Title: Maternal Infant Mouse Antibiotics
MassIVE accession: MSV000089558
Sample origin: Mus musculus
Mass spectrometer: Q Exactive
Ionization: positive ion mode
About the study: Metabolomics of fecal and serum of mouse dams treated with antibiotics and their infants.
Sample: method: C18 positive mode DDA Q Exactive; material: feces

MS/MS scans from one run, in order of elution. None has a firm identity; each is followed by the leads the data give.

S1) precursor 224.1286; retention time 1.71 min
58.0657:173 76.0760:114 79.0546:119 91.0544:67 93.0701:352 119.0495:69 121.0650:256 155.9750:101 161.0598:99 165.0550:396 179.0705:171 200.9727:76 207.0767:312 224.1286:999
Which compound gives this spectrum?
The ion is C12H18NO3+. This scan alone may not settle the call.
Fragment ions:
  224.1286 C12H18NO3+ (precursor)
  179.0705 C10H11O3+ (loss of C2H7N)
  165.0550 C9H9O3+ (loss of C3H9N)
  161.0598 C10H9O2+ (loss of C2H9NO)
  121.0650 C8H9O+ (loss of C4H9NO2)
  119.0495 C8H7O+ (loss of C4H11NO2)
  93.0701 C7H9+ (loss of C5H9NO3)
  91.0544 C7H7+ (loss of C5H11NO3)
  79.0546 C6H7+ (loss of C6H11NO3)
  76.0760 C3H10NO+ (loss of C9H8O2)
  58.0657 C3H8N+ (loss of C9H10O3)

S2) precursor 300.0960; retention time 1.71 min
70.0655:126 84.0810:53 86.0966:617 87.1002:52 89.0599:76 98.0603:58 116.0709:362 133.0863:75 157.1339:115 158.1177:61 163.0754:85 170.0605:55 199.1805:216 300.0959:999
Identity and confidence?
C13H15N3NaO4+; most likely C13H15N3O4 as [M+Na]+. No structure assigned. Another ion of the same compound would help confirm this.
Fragment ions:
  300.0959 C13H15N3NaO4+ (precursor)
  170.0605 C11H8NO+ (loss of C2H7N2NaO3)
  163.0754 C10H11O2+ (loss of C3H4N3NaO2)
  116.0709 C5H10NO2+ (loss of C8H5N2NaO2)
  98.0603 C5H8NO+
  89.0599 C4H9O2+
  86.0966 C5H12N+
  84.0810 C5H10N+
  70.0655 C4H8N+

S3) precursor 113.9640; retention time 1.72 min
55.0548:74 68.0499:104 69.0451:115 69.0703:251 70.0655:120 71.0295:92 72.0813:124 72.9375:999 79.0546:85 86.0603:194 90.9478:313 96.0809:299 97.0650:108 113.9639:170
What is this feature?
Probably not a sample metabolite as such: iron adduct ion, FeC2H4NO+.

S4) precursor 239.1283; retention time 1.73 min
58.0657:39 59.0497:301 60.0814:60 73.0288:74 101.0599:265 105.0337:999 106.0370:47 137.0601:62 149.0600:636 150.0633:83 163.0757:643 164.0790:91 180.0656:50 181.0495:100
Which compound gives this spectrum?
C13H19O4+; most likely C13H18O4 as [M+H]+. No structure assigned.
Fragment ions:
  181.0495 C9H9O4+ (loss of C4H10)
  163.0757 C10H11O2+ (loss of C3H8O2)
  149.0600 C9H9O2+ (loss of C4H10O2)
  137.0601 C8H9O2+ (loss of C5H10O2)
  105.0337 C7H5O+ (loss of C6H14O3)
  101.0599 C5H9O2+ (loss of C8H10O2)
  73.0288 C3H5O2+ (loss of C10H14O2)
  59.0497 C3H7O+ (loss of C10H12O3)

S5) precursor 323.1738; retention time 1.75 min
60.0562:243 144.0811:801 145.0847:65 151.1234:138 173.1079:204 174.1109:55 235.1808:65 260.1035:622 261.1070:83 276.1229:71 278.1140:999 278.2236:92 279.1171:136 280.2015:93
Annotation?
Low-mass fragments fit 173.1079 C11H13N2+, 151.1234 C9H15N2+, 144.0811 C10H10N+. Formula: undetermined. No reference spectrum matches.

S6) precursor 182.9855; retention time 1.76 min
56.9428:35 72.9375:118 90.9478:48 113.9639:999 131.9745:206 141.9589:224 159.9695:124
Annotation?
Reads as inorganic or metal-containing ion.

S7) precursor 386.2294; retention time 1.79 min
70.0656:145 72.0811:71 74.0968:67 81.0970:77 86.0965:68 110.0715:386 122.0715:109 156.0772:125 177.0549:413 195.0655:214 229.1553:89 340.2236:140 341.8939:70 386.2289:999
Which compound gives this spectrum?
Tentative composition C18H32N3O6+. This scan alone may not settle the call.
Fragment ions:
  386.2289 C18H32N3O6+ (precursor)
  340.2236 C17H30N3O4+ (loss of CH2O2)
  229.1553 C11H21N2O3+ (loss of C7H11NO3)
  195.0655 C10H11O4+ (loss of C8H21N3O2)
  177.0549 C10H9O3+
  156.0772 C6H10N3O2+
  122.0715 C6H8N3+
  110.0715 C5H8N3+
  86.0965 C5H12N+
  74.0968 C4H12N+
  72.0811 C4H10N+
  70.0656 C4H8N+

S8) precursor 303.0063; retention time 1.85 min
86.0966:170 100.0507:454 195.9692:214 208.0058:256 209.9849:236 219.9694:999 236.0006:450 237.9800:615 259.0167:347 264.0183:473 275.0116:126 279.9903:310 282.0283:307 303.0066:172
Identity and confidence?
Precursor loses CO to 275.0116, CO2 to 259.0167. Low-mass fragments fit 100.0507 C3H6N3O+, 86.0966 C5H12N+. Commonly read as 86.0966 (leucine or isoleucine immonium), though other structures fit. Formula: undetermined. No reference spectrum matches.

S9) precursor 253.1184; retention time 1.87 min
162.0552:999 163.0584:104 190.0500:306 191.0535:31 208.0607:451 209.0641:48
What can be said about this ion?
C12H17N2O4+; most likely C12H13NO4 as [M+NH4]+. No structure assigned.
Fragment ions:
  208.0607 C10H10NO4+ (loss of C2H7N)
  190.0500 C10H8NO3+ (loss of C2H9NO)
  162.0552 C9H8NO2+ (loss of C3H9NO2)

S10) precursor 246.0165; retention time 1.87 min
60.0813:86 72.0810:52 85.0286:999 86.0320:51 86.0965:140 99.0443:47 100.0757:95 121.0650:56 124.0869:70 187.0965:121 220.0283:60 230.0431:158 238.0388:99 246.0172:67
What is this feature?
Tentative composition C10H9KNO4+. Another ion of the same compound would help confirm this.
Fragment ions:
  246.0172 C10H9KNO4+ (precursor)
  121.0650 C8H9O+ (loss of C2KNO3)
  99.0443 C5H7O2+ (loss of C5H2KNO2)
  85.0286 C4H5O2+ (loss of C6H4KNO2)

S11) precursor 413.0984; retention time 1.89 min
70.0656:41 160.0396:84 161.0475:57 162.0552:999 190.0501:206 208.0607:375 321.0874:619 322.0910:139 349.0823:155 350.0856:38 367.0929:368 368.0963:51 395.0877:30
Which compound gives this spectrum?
Tentative composition C20H17N2O8+.
Fragment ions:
  367.0929 C19H15N2O6+ (loss of CH2O2)
  349.0823 C19H13N2O5+ (loss of CH2O2 + H2O)
  321.0874 C18H13N2O4+ (loss of C2H4O4)
  208.0607 C10H10NO4+
  190.0501 C10H8NO3+
  162.0552 C9H8NO2+
  160.0396 C9H6NO2+
  70.0656 C4H8N+

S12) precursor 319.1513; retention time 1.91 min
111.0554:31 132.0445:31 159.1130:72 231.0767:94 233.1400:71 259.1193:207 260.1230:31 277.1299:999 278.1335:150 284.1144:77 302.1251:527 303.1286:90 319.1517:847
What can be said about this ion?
Tentative composition C14H19N6O3+.
Fragment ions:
  319.1517 C14H19N6O3+ (precursor)
  302.1251 C14H16N5O3+ (loss of NH3)
  284.1144 C14H14N5O2+ (loss of H2O + NH3)
  277.1299 C13H17N4O3+ (loss of CH2N2)
  259.1193 C13H15N4O2+ (loss of CH4N2O)
  233.1400 C12H17N4O+ (loss of C2H2N2O2)
  231.0767 C12H11N2O3+ (loss of C2H8N4)
  159.1130 C7H15N2O2+ (loss of C7H4N4O)

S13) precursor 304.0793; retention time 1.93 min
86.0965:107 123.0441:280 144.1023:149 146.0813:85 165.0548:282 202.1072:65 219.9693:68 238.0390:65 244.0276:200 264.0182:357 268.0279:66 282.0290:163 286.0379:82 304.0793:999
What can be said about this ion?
Low-mass fragments fit 146.0813 C6H12NO3+, 144.1023 C7H14NO2+, 123.0441 C7H7O2+, 86.0965 C5H12N+. Commonly read as 86.0965 (leucine or isoleucine immonium), though other structures fit. Formula: undetermined. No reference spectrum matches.

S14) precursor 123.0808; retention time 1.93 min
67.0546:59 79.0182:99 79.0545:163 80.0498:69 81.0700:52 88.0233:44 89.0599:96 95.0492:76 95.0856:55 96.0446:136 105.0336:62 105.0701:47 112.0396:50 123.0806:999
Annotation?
C8H11O+; most likely C8H10O as [M+H]+. No structure assigned.

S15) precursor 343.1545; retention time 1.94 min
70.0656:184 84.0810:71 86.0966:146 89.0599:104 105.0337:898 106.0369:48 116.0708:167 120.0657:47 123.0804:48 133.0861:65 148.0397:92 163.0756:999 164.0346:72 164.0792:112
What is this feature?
Low-mass fragments fit 133.0861 C6H13O3+, 116.0708 C5H10NO2+, 89.0599 C4H9O2+, 86.0966 C5H12N+, 84.0810 C5H10N+, 70.0656 C4H8N+. Commonly read as 70.0656 (proline immonium), though other structures fit. Formula: undetermined. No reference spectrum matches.
